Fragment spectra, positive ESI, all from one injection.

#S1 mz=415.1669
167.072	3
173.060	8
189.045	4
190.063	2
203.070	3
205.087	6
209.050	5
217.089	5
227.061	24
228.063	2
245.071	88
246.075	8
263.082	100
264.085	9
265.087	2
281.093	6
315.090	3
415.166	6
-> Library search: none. Ranked ion formulas (unconfirmed): C22H27N2O4S+ (score 0.15, explains 97%). Retention 3.5 min.

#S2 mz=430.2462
81.073	5
99.045	4
102.093	6	C5H12NO+
105.036	4
115.040	9	C5H7O3+
123.118	16	C9H15+
149.062	2
159.066	28	C7H11O4+
160.073	2
176.090	3
215.024	2
216.125	100	C10H18NO4+
217.127	12
229.076	3
242.138	6	C12H20NO4+ loss of C9H16O4
247.088	6
265.113	2
267.160	4
283.125	6
285.066	2
299.128	4
301.096	2
301.132	11	C14H21O7+ loss of C7H15NO
302.137	3
319.112	2
430.245	12	C21H36NO8+ (precursor)
-> Likely COC(=O)CCC(=O)OCCN1C(C)(C)CC(OC(=O)CCC(=O)OC)CC1(C)C (C21H35NO8, [M+H]+). Retention 3.4 min.
Ranked candidates for C21H35NO8 [M+H]+: COC(=O)CCC(=O)OCCN1C(C)(C)CC(OC(=O)CCC(=O)OC)CC1(C)C: 0.76; something else: 0.24

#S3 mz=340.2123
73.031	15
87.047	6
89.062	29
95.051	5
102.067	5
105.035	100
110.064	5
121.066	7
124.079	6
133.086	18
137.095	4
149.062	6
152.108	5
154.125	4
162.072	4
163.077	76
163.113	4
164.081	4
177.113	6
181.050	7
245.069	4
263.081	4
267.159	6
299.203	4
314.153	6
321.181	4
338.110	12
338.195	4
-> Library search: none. Ranked ion formulas (unconfirmed): C18H30NO5+ (score 0.57, explains 64%). If C18H30NO5+: peaks explained: 267.159 C15H23O4+, 181.050 C9H9O4+, 163.113 C11H15O+, 163.077 C10H11O2+, 154.125 C9H16NO+, 152.108 C9H14NO+, 149.062 C9H9O2+, 121.066 C8H9O+, 105.035 C7H5O+, 95.051 C6H7O+. Retention 3.5 min.

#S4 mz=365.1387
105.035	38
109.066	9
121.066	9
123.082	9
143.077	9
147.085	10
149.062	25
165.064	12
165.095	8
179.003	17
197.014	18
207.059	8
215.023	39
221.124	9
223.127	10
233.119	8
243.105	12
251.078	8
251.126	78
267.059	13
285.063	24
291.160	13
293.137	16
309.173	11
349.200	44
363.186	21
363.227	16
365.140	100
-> Tentative composition C20H22NaO5+. A better scan would help confirm this. Retention 3.8 min.

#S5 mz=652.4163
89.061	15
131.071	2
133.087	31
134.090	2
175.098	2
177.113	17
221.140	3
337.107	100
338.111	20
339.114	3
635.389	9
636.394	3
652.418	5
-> Tentative composition C28H62NO15+. Retention 3.5 min.

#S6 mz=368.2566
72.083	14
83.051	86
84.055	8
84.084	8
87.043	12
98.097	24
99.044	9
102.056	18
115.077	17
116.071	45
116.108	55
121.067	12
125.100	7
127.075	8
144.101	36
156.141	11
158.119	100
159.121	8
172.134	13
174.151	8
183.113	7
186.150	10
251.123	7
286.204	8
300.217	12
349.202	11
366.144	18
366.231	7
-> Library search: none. Ranked ion formulas (unconfirmed): C24H34NO2+ (score 0.50, explains 81%); C19H34N3O4+ (score 0.44, explains 88%). The first would be C24H33NO2 as [M+H]+. If C24H34NO2+: assigned ions: 186.150 C10H20NO2+, 174.151 C9H20NO2+, 172.134 C9H18NO2+, 158.119 C8H16NO2+, 156.141 C9H18NO+, 144.101 C7H14NO2+, 127.075 C7H11O2+, 121.067 C8H9O+, 116.108 C6H14NO+, 116.071 C5H10NO2+, 115.077 C6H11O2+, 102.056 C4H8NO2+, 99.044 C5H7O2+, 98.097 C6H12N+, 87.043 C4H7O2+, 83.051 C5H7O+. Retention 3.7 min.

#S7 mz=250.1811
91.056	6	C7H7+ loss of C8H17NO2
93.068	16
101.059	5	C5H9O2+ loss of C10H15N
103.056	12	C8H7+ loss of C7H17NO2
105.043	7
107.085	8	C8H11+ loss of C7H13NO2
111.082	5	C7H11O+ loss of C8H13NO
121.066	100	C8H9O+ loss of C7H15NO
122.069	7
123.082	15	C8H11O+ loss of C7H13NO
132.081	5	C9H10N+ loss of C6H14O2
133.101	5	C10H13+ loss of C5H11NO2
135.089	7
149.057	9
150.067	16
155.059	6
231.083	10
233.076	5
235.180	11
245.071	6
248.140	9
-> Tentative composition C15H24NO2+. This ion alone may not settle the call. Retention 3.5 min.

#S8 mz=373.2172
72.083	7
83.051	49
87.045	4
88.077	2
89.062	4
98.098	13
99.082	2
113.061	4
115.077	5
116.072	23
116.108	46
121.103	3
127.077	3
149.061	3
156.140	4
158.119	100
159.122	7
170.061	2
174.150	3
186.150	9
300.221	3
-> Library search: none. Ranked ion formulas (unconfirmed): C18H33N2O4S+ (score 0.09, explains 96%). Small ions: 116.072 C5H10NO2+, 98.098 C6H12N+, 83.051 C5H7O+. Retention 3.6 min.

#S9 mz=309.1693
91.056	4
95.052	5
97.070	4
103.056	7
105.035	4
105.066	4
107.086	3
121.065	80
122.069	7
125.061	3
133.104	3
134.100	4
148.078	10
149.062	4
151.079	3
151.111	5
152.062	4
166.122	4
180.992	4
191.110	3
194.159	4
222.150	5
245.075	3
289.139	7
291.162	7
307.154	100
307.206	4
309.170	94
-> Tentative composition C15H26NaO5+. A better scan would help confirm this. Retention 3.6 min.

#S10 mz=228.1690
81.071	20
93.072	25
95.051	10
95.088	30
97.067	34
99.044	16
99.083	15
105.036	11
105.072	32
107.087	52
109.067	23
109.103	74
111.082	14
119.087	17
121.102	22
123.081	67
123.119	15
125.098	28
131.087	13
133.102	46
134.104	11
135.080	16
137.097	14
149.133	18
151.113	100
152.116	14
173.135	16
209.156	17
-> Likely formula C13H22O3 ([M+H]+, ion C13H23O3+). The selected precursor is its M+1 isotope peak. Retention 3.4 min.

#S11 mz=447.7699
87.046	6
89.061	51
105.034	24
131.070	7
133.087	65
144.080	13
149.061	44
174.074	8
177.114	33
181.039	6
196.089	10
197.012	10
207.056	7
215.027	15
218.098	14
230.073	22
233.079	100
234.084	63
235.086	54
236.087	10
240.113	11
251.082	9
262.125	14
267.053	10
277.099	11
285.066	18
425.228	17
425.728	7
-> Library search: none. No formula scored well. Small ions: 89.061 C4H9O2+, 87.046 C4H7O2+. Commonly read as 89.061 (polyethylene glycol unit), though other structures fit. Retention 3.8 min.

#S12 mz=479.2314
107.050	100	C7H7O+
108.053	7
121.065	3
131.050	4	C9H7O+
133.066	24	C9H9O+
134.070	3
145.066	7	C10H9O+
147.082	16	C10H11O+
149.061	6	C9H9O2+
157.067	2
159.083	2
161.097	8	C11H13O+
173.061	5	C11H9O2+
187.113	31	C13H15O+
188.117	6
233.081	2
267.160	5	C15H23O4+
281.156	14	C19H21O2+ loss of C6H14O7
282.157	3
299.163	2
477.268	3
-> Tentatively OCC1OC(OC(CCc2ccc(O)cc2)CC(O)CCc2ccc(O)cc2)C(O)C(O)C1O or a related isomer (C25H34O9, [M+H]+). Retention 3.6 min.
Ranked candidates for C25H34O9 [M+H]+: OCC1OC(OC(CCc2ccc(O)cc2)CC(O)CCc2ccc(O)cc2)C(O)C(O)C1O: 0.60; OCC1OC(OC(CCCCc2ccc(O)c(O)c2)CCc2ccc(O)cc2)C(O)C(O)C1O: 0.05; something else: 0.35

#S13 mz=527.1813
149.059	3
153.055	11	C8H9O3+
154.062	3
155.073	3
181.051	100	C9H9O4+
182.055	9
185.082	24	C9H13O4+
199.062	8	C9H11O5+
247.088	3
319.153	3
325.094	6	C15H17O8+
343.106	2
525.297	2
-> Tentatively COc1cc(C(=O)OCC2OC(Oc3cc(OC)c(OC)c(OC)c3)C(O)C(O)C2O)cc(OC)c1O or a related isomer (C24H30O13, [M+H]+). Class: Tannins. Retention 3.8 min.
Ranked candidates for C24H30O13 [M+H]+: COc1cc(C(=O)OCC2OC(Oc3cc(OC)c(OC)c(OC)c3)C(O)C(O)C2O)cc(OC)c1O: 0.12; COc1cc(OC)c(OC2OC(COC(=O)c3cc(OC)c(O)c(OC)c3)C(O)C(O)C2O)c(OC)c1 (in silico): 0.04; something else: 0.84

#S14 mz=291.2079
79.057	3
91.055	4
96.047	5
105.035	8	C7H5O+ loss of C10H22N2O
105.068	4
107.088	3
108.081	4	C7H10N+ loss of C10H17NO2
109.102	4
121.067	6	C8H9O+ loss of C9H18N2O
122.097	4
124.111	3
132.082	23	C9H10N+ loss of C8H17NO2
133.088	5
134.098	14	C9H12N+ loss of C8H15NO2
136.064	3
150.092	5	C9H12NO+ loss of C8H15NO
152.107	26	C9H14NO+ loss of C8H13NO
153.092	3
153.110	6
160.077	35	C10H10NO+ loss of C7H17NO
164.145	6	C11H18N+ loss of C6H9NO2
170.118	100	C9H16NO2+ loss of C8H11N
171.123	17
178.088	74	C10H12NO2+ loss of C7H15N
179.091	7
215.024	3
263.083	5
274.180	5	C17H24NO2+ loss of NH3
-> Tentative composition C17H27N2O2+. A better scan would help confirm this. Retention 3.6 min.

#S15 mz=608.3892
87.045	5	C4H7O2+
89.061	46	C4H9O2+
107.072	2
131.071	5	C6H11O3+
133.087	72	C6H13O3+
134.091	7
175.098	4
177.114	39	C8H17O4+
178.117	4
221.141	6	C10H21O5+
265.166	4
267.159	100	C15H23O4+
268.162	11
299.123	3
301.133	2
337.106	2
365.138	14
366.142	2
591.362	17	C26H55O14+ loss of NH3
592.366	7
608.389	6	C26H58NO14+ (precursor)
-> Likely HO-PEG13-OH, OCCOCCOCCOCCOCCOCCOCCOCCOCCOCCOCCOCCOCCO (C26H54O14, [M+NH4]+). Class: Organooxygen compounds. Retention 3.4 min.
Ranked candidates for C26H54O14 [M+NH4]+: HO-PEG13-OH, OCCOCCOCCOCCOCCOCCOCCOCCOCCOCCOCCOCCOCCO: 0.72; something else: 0.28

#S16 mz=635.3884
87.046	10	C4H7O2+
89.061	58	C4H9O2+
90.065	3
107.070	4
123.035	3
131.073	5
133.087	100	C6H13O3+
134.091	4
175.101	5
177.114	45	C8H17O4+
178.117	4
221.141	9	C10H21O5+
245.066	3
291.118	10
307.154	7	C17H23O5+
319.101	3
319.150	3
321.132	28
321.171	4	C18H25O5+
322.140	4
323.149	9	C17H23O6+
323.184	4
324.149	3
337.109	16
338.108	6
365.139	6
365.200	2
635.386	4	C28H59O15+ (precursor)
-> Likely HO-PEG14-OH, OCCOCCOCCOCCOCCOCCOCCOCCOCCOCCOCCOCCOCCOCCO (C28H58O15, [M+H]+). Class: Organooxygen compounds. Retention 3.5 min.
Ranked candidates for C28H58O15 [M+H]+: HO-PEG14-OH, OCCOCCOCCOCCOCCOCCOCCOCCOCCOCCOCCOCCOCCOCCO: 0.79; something else: 0.21

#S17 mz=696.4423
87.045	4	C4H7O2+
89.061	42	C4H9O2+
103.041	2
131.072	6	C6H11O3+
133.087	100	C6H13O3+
134.090	7
175.097	6	C8H15O4+
177.114	39	C8H17O4+
221.141	6	C10H21O5+
265.164	5	C12H25O6+
309.194	4	C14H29O7+
323.148	2
337.111	4
351.181	3
353.219	5	C16H33O8+
365.140	3
379.214	3
381.184	3
395.209	3
415.165	5
509.213	6
511.224	11	C18H39O16+ loss of C12H27N
512.228	3
513.243	4
549.163	2
679.421	16	C30H63O16+ loss of NH3
680.426	4
696.441	13	C30H66NO16+ (precursor)
-> Tentatively HO-PEG15-OH, OCCOCCOCCOCCOCCOCCOCCOCCOCCOCCOCCOCCOCCOCCOCCO or a related isomer (C30H62O16, [M+NH4]+). A better scan would help confirm this. Retention 3.6 min.
Ranked candidates for C30H62O16 [M+NH4]+: HO-PEG15-OH, OCCOCCOCCOCCOCCOCCOCCOCCOCCOCCOCCOCCOCCOCCOCCO: 0.34; something else: 0.66

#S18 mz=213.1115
77.041	6
95.051	9	C6H7O+ loss of C5H10O3
105.035	100	C7H5O+ loss of C4H12O3
106.039	10
149.061	58	C9H9O2+ loss of C2H8O2
150.064	8
-> Tentative composition C11H17O4+. A better scan would help confirm this. Retention 3.7 min.

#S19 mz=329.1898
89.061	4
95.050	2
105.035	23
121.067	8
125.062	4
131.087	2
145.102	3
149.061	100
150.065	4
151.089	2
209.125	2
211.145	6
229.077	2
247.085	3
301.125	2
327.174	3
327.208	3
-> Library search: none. Ranked ion formulas (unconfirmed): C16H29N2O3S+ (score 0.21, explains 85%). Retention 3.5 min.

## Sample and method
Sample origin: Homo sapiens
Instrument: maXis
Preparation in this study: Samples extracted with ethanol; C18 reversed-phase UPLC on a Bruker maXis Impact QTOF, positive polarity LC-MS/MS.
Sample: material: feces; clinical group: healthy late preterm infant; method: C18 RP-UPLC maXis Impact positive mode
Accession: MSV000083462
